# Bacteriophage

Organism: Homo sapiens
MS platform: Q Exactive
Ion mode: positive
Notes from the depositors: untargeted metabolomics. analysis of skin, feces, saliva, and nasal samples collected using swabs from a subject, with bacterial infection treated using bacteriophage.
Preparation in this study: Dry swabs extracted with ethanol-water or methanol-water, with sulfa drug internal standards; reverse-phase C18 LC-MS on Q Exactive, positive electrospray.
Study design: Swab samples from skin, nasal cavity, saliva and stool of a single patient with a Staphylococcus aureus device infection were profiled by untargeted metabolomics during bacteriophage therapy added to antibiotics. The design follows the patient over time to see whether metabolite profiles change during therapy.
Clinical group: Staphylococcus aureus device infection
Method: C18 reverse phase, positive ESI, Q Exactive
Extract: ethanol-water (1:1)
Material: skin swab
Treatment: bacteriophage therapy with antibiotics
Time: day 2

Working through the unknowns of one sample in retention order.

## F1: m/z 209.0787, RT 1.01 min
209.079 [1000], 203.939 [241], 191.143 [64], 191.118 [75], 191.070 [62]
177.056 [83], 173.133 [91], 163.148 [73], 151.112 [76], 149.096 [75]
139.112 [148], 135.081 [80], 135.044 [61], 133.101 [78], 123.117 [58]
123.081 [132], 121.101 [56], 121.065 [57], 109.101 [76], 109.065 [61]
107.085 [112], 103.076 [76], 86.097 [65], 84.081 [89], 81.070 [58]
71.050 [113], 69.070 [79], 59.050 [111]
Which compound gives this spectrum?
Small ions: 123.081 C8H11O+, 109.101 C8H13+, 109.065 C7H9O+, 107.085 C8H11+, 103.076 C5H11O2+, 81.070 C6H9+, 71.050 C4H7O+, 69.070 C5H9+, 59.050 C3H7O+.

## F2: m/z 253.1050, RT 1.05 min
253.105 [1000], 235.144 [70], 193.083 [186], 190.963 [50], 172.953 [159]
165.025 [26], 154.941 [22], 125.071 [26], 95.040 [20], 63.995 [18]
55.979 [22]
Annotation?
Likely formula C11H18O5 ([M+Na]+, ion C11H18NaO5+).

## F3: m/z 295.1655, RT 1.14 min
295.166 [87] C15H23N2O4+ precursor, 277.154 [35], 277.118 [66], 247.108 [29], 235.108 [29]
233.070 [29], 197.012 [26], 182.081 [126] C9H12NO3+ (loss of C6H11NO), 165.055 [51] C9H9O3+ (loss of C6H14N2O), 140.902 [20]
136.076 [125] C8H10NO+ (loss of C7H13NO3), 120.080 [34], 86.097 [1000] C5H12N+
Which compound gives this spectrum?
[M+H]+ of C15H22N2O4; a weak lead is H-Leu-Tyr-OH, CC(C)CC(N)C(=O)NC(Cc1ccc(O)cc1)C(=O)O or something close to it.
Ranked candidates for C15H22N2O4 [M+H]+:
- 0.64 H-Leu-Tyr-OH, CC(C)CC(N)C(=O)NC(Cc1ccc(O)cc1)C(=O)O
- 0.11 Ile-Tyr, CCC(C)C(N)C(=O)NC(Cc1ccc(O)cc1)C(=O)O
- 0.25 not listed

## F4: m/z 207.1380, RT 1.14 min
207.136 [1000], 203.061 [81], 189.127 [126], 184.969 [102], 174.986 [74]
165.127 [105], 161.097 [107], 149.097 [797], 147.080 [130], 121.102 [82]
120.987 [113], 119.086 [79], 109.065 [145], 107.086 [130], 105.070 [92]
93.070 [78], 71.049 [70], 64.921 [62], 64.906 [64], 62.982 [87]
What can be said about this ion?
Mass differences fit H2O to 189.127, C2H2O to 165.127, C2H6O to 161.097. Tentative formulas, best first: C13H19O2+, score 0.92. Assuming C13H19O2+: fragments: 165.127 C11H17O+, 161.097 C11H13O+, 149.097 C10H13O+, 147.080 C10H11O+, 121.102 C9H13+, 119.086 C9H11+, 109.065 C7H9O+, 107.086 C8H11+, 105.070 C8H9+, 93.070 C7H9+, 71.049 C4H7O+.

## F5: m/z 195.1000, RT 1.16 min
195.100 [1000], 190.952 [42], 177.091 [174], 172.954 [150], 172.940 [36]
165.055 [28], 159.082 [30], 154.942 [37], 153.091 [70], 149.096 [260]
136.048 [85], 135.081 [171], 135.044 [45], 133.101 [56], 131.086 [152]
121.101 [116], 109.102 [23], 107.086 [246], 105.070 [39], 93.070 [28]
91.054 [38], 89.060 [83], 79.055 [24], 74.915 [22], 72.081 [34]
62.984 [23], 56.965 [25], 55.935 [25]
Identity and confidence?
Small ions: 153.091 C9H13O2+, 149.096 C10H13O+, 135.081 C9H11O+, 133.101 C10H13+, 131.086 C10H11+, 121.101 C9H13+, 107.086 C8H11+, 105.070 C8H9+, 93.070 C7H9+, 91.054 C7H7+, 89.060 C4H9O2+, 72.081 C4H10N+. Often a marker: 89.060 (polyethylene glycol unit); isomers are possible.

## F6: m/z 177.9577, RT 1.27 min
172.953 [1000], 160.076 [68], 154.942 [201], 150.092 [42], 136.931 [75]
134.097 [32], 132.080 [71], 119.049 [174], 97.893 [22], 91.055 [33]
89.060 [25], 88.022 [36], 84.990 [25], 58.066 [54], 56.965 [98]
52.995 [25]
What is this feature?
Likely inorganic or metal-containing ion.

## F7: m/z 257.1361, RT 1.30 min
257.136 [1000] C11H22NaO5+ precursor, 239.125 [79] C11H20NaO4+ (loss of H2O), 206.264 [41], 183.099 [579] C8H16NaO3+ (loss of C3H6O2), 155.816 [34]
101.033 [31]
What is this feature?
Best ion formula, uncertain: C11H22NaO5+.
Ranked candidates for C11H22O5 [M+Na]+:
- 0.14 Xylarioic acid B, CCC(C)C(O)C(C)(O)C(O)C(C)C(=O)O
- 0.08 Methyl 3,7,9-trihydroxydecanoate, COC(=O)CC(O)CCCC(O)CC(C)O
- 0.78 not listed

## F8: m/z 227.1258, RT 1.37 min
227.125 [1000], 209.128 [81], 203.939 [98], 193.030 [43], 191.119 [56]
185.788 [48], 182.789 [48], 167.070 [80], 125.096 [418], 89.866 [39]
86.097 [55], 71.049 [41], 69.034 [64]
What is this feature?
Small ions: 86.097 C5H12N+, 71.049 C4H7O+.

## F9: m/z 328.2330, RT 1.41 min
283.175 [878] C12H27O7+ (loss of C2H7N), 261.189 [53], 239.149 [50] C10H23O6+ (loss of C4H11NO), 221.140 [40], 195.123 [57] C8H19O5+ (loss of C6H15NO2)
186.797 [42], 177.112 [277] C8H17O4+ (loss of C6H17NO3), 133.086 [729] C6H13O3+ (loss of C8H21NO4), 99.074 [34], 90.895 [36]
89.060 [1000] C4H9O2+, 82.915 [30], 55.024 [32], 53.938 [28], 51.043 [31]
Annotation?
Tentatively CCOCCOCCOCCOCCOCCOCCO (C14H30O7, [M+NH4]+). Class: Organooxygen compounds.
Ranked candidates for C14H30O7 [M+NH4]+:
- 0.63 CCOCCOCCOCCOCCOCCOCCO
- 0.37 not listed

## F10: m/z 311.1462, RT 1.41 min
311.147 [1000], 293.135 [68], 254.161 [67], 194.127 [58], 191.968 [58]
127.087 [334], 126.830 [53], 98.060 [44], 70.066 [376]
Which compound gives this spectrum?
Mass differences fit H2O to 293.135. Tentative formulas, best first: C12H19N6O4+, score 0.80. Top candidate: [M+H]+ of C12H18N6O4. Assuming C12H19N6O4+: fragment formulas: 293.135 C12H17N6O3+, 127.087 C6H11N2O+, 98.060 C5H8NO+, 70.066 C4H8N+.

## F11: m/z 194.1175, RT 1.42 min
194.118 [1000] C11H16NO2+ precursor, 188.925 [132], 176.071 [17], 170.914 [27], 151.070 [20]
135.044 [549] C8H7O2+ (loss of C3H9N), 130.055 [13], 107.049 [18], 59.074 [14], 58.066 [136] C3H8N+ (loss of C8H8O2)
56.965 [11]
What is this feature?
Tentatively (4-carboxyphenyl)methyl-trimethylazanium, C[N+](C)(C)Cc1ccc(C(=O)O)cc1 (C11H16NO2, [M]+). Class: Benzene and substituted derivatives.
Ranked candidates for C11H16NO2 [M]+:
- 0.67 (4-carboxyphenyl)methyl-trimethylazanium, C[N+](C)(C)Cc1ccc(C(=O)O)cc1
- 0.03 (3-carboxyphenyl)methyl-trimethylazanium, C[N+](C)(C)Cc1cccc(C(=O)O)c1
- 0.30 not listed

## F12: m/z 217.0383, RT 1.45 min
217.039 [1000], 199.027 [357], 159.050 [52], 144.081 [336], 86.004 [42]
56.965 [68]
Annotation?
Mass differences fit H2O to 199.027.

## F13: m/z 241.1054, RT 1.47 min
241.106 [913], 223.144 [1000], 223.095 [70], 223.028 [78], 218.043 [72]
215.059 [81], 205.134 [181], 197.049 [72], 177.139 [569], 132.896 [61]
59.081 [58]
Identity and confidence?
Best ion formula, uncertain: C10H18NaO5+. A better scan would help confirm this.

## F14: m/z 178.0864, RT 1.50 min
178.086 [1000] C10H12NO2+ precursor, 172.953 [594], 163.040 [19], 160.076 [571] C10H10NO+ (loss of H2O), 159.019 [18]
154.942 [146], 136.931 [47], 134.096 [102] C9H12N+ (loss of CO2), 132.081 [116] C9H10N+ (loss of CH2O2), 119.049 [125] C8H7O+ (loss of C2H5NO)
117.058 [26], 115.109 [17], 91.054 [42] C7H7+ (loss of C3H5NO2), 73.882 [18], 58.066 [43] C3H8N+ (loss of C7H4O2)
56.965 [48]
Annotation?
The ion is C10H12NO2+.

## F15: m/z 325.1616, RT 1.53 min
325.162 [1000] C15H26NaO6+ precursor, 307.152 [140] C15H24NaO5+ (loss of H2O), 255.229 [46]
What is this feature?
Best ion formula, uncertain: C15H26NaO6+. A better scan would help confirm this.

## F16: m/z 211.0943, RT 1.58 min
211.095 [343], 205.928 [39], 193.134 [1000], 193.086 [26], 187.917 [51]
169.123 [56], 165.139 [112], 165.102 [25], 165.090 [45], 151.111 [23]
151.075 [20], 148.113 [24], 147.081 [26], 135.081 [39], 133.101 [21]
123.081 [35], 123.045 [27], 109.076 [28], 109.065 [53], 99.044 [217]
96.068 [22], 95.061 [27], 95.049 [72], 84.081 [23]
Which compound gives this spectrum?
Best ion formula, uncertain: C9H16NaO4+. A better scan would help confirm this.

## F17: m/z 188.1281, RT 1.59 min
188.129 [41] C9H18NO3+ precursor, 142.123 [314] C8H16NO+ (loss of CH2O2), 115.112 [403] C7H15O+ (loss of C2H3NO2), 99.081 [314] C6H11O+ (loss of C3H7NO2), 97.101 [135] C7H13+ (loss of C2H5NO3)
74.024 [1000] C2H4NO2+ (loss of C7H14O), 71.086 [147] C5H11+ (loss of C4H7NO3), 55.055 [72] C4H7+ (loss of C5H11NO3)
Best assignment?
Tentatively 2-amino-4-oxononanoic acid, CCCCCC(=O)CC(N)C(=O)O (C9H17NO3, [M+H]+). Class: Carboxylic acids and derivatives.
Ranked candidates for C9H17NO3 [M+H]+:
- 0.70 2-amino-4-oxononanoic acid, CCCCCC(=O)CC(N)C(=O)O
- 0.30 not listed

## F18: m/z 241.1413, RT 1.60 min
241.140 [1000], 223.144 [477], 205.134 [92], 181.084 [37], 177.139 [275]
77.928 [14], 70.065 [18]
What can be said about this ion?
Best ion formula, uncertain: C11H22NaO4+. A better scan would help confirm this.

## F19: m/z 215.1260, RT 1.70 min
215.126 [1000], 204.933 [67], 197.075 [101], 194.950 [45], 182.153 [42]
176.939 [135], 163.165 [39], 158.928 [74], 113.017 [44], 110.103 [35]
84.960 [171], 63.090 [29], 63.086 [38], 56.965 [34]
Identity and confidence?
Likely inorganic or metal-containing ion.
